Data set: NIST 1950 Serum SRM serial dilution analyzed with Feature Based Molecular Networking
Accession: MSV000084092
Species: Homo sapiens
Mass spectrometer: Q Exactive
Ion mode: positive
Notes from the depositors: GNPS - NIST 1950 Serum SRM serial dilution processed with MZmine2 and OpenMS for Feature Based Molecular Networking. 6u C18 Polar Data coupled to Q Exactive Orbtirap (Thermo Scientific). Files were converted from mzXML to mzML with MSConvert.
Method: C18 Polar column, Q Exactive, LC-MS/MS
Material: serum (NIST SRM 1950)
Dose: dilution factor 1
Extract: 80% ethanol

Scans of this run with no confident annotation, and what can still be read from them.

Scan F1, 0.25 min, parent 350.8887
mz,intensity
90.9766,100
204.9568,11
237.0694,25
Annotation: Reads as inorganic or metal-containing ion.

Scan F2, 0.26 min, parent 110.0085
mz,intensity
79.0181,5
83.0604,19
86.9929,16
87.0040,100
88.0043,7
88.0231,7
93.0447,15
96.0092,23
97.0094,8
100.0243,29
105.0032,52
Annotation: Likely magnesium adduct ion: MgC3H4NO2+.

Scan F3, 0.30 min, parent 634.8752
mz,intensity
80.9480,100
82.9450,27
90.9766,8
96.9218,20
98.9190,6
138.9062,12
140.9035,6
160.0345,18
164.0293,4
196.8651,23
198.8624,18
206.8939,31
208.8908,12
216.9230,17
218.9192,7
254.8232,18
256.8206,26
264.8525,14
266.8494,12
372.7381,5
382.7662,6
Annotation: Reads as inorganic or metal-containing ion.

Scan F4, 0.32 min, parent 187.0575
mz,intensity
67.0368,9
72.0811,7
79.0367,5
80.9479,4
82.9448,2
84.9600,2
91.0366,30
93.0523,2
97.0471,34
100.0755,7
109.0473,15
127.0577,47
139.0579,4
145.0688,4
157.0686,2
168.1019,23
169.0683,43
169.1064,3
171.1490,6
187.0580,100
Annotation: Best ion formula, uncertain: C6H12NaO5+. This spectrum alone may not be enough to confirm it.

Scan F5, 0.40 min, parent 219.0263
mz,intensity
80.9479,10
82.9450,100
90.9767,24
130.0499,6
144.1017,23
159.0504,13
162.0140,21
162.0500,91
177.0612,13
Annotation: Low-mass fragments fit 130.0499 C5H8NO3+.

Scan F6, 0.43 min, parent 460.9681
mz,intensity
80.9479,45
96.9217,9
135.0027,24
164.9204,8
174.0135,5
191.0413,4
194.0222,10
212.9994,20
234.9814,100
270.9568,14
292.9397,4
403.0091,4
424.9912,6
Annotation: Reads as inorganic or metal-containing ion.

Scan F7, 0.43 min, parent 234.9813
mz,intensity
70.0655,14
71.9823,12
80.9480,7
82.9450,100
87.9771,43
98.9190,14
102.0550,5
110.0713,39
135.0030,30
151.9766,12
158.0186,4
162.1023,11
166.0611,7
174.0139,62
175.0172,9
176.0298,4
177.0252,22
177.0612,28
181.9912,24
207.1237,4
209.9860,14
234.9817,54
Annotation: No confident match or formula.

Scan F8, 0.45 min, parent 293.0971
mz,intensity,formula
80.9480,5,
82.9451,10,
86.0600,9,C4H8NO+
88.0395,6,C3H6NO2+
114.0550,7,C5H8NO2+
132.0654,64,C5H10NO3+
135.0030,13,C2H3N2O5+
160.0605,100,C6H10NO4+
164.9199,6,
174.0137,17,
176.0296,6,
176.0656,8,
177.0250,5,
177.0607,9,
226.0451,45,
234.9816,14,
293.0985,10,C10H17N2O8+ precursor
Annotation: Tentatively EDTA, O=C(O)CN(CCN(CC(=O)O)CC(=O)O)CC(=O)O (C10H16N2O8, [M+H]+). Likely class: Carboxylic acids and derivatives.
Candidates for C10H16N2O8 [M+H]+, with the chance of each: EDTA, O=C(O)CN(CCN(CC(=O)O)CC(=O)O)CC(=O)O (0.53) | CC(=O)ON(CCN(CC(=O)O)CC(=O)O)CC(=O)O (0.05) | O=CC(O)N(CCN(CC(=O)O)CC(=O)O)CC(=O)O (0.05) | CN(CCN(C)C(C(=O)O)C(=O)O)C(C(=O)O)C(=O)O (0.04) | O=COCN(CCN(COC=O)CC(=O)O)CC(=O)O (0.04) | not listed (0.29)

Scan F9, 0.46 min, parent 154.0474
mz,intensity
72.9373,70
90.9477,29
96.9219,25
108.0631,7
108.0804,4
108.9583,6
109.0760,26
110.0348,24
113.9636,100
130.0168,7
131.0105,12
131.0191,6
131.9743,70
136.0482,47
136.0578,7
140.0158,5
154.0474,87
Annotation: Low-mass fragments fit 110.0348 C4H4N3O+.

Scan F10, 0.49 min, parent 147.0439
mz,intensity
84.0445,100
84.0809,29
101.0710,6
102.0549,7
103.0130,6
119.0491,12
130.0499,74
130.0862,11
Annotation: Precursor loses CO to 119.0491. Low-mass fragments fit 84.0809 C5H10N+, 84.0445 C4H6NO+.

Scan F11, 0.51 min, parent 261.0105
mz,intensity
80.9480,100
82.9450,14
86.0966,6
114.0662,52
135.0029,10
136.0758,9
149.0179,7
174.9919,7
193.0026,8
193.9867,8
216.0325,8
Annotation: Precursor loses C6H12O6 to 80.9480.

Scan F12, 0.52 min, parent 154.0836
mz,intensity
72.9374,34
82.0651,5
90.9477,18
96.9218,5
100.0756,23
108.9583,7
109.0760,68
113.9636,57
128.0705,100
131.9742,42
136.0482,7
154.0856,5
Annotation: Low-mass fragments fit 109.0760 C6H9N2+, 100.0756 C5H10NO+, 82.0651 C5H8N+.

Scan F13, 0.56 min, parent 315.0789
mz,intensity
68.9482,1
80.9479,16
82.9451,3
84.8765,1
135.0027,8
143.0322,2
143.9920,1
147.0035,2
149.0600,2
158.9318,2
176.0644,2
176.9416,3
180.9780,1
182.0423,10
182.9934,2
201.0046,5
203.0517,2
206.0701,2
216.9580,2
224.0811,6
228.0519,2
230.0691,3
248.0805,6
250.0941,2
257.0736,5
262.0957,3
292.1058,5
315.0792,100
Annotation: Best ion formula, uncertain: C10H16N2NaO8+.

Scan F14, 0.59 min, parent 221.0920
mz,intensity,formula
85.0285,14,C4H5O2+
86.0318,7,
86.0965,5,
87.0322,7,
88.0395,14,C3H6NO2+
130.0503,12,C5H8NO3+ (C6H5N lost)
130.0650,42,C9H8N+ (C2H5NO3 lost)
132.0444,17,C8H6NO+ (C3H7NO2 lost)
145.0494,8,
157.0760,52,C10H9N2+ (CH2O2 + H2O lost)
158.0601,66,C10H8NO+ (CH5NO2 lost)
175.0865,100,C10H11N2O+ (CH2O2 lost)
176.0900,5,
203.0813,41,C11H11N2O2+ (H2O lost)
221.0917,8,C11H13N2O3+ precursor
Annotation: Tentatively Oxindolylalanine, NC(CC1C(=O)Nc2ccccc21)C(=O)O (C11H12N2O3, [M+H]+).
Candidates for C11H12N2O3 [M+H]+, with the chance of each: Oxindolylalanine, NC(CC1C(=O)Nc2ccccc21)C(=O)O (0.61) | O=C(O)C1CC2c3ccccc3NOC2N1 (0.04) | 2-(3-amino-2-oxo-3,4-dihydro-1H-quinolin-4-yl)acetic acid, NC1C(=O)Nc2ccccc2C1CC(=O)O (0.04) | O=C(O)C1CC2(O)c3ccccc3NC2N1 (0.03) | not listed (0.28)

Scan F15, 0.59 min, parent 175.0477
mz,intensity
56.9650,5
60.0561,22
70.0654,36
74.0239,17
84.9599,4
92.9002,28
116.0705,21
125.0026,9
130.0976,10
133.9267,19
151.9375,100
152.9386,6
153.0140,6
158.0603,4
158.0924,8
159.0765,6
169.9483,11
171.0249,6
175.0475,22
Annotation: The ion is C7H8N2NaO2+. Another ion of the same compound would help confirm this. Much of the strong signal is not assigned to this ion.

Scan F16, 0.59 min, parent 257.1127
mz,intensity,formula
80.9480,13,
82.0653,11,C5H8N+
84.9597,14,
108.0442,24,C6H6NO+
125.0709,100,C6H9N2O+
234.0650,18,
240.0869,30,C11H14NO5+ (NH3 lost)
257.1135,98,C11H17N2O5+ precursor
Annotation: C11H17N2O5+; most likely C11H16N2O5 as [M+H]+. No structure assigned.
Candidates for C11H16N2O5 [M+H]+, with the chance of each: 1-(beta-Ribofuranosyl)-1,4-dihydronicotinamide, NC(=O)C1=CN(C2OC(CO)C(O)C2O)C=CC1 (0.50) | not listed (0.50)

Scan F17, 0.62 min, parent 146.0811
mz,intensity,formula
73.0109,19,
84.0445,54,C4H6NO+ (C2H6O2 lost)
84.0809,16,C5H10N+ (CH2O3 lost)
86.0601,100,C4H8NO+ (piece *CCNC(C)=O)
87.0441,6,C4H7O2+ (piece *CCCC(=O)O)
100.0214,6,
122.0192,11,
124.0148,5,
130.0499,45,C5H8NO3+ (CH4 lost)
130.0864,6,
Annotation: Likely 4-acetamidobutanoate, CC(=O)NCCCC(=O)O (C6H11NO3, [M+H]+). Likely class: Carboxylic acids and derivatives.
Candidates for C6H11NO3 [M+H]+, with the chance of each: 4-acetamidobutanoate, CC(=O)NCCCC(=O)O (0.80) | not listed (0.20)

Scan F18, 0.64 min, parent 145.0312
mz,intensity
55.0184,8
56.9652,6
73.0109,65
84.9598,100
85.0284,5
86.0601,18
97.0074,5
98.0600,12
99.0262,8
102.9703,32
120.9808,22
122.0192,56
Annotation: Best ion formula, uncertain: C6H9O2S+. This spectrum alone may not be enough to confirm it. Much of the strong signal is not assigned to this ion.

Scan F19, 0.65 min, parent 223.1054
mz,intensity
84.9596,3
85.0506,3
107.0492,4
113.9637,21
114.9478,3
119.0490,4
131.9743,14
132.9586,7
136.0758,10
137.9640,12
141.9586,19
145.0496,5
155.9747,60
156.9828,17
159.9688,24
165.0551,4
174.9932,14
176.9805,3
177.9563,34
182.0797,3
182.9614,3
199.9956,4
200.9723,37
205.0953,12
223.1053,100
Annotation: Precursor loses H2O to 205.0953.
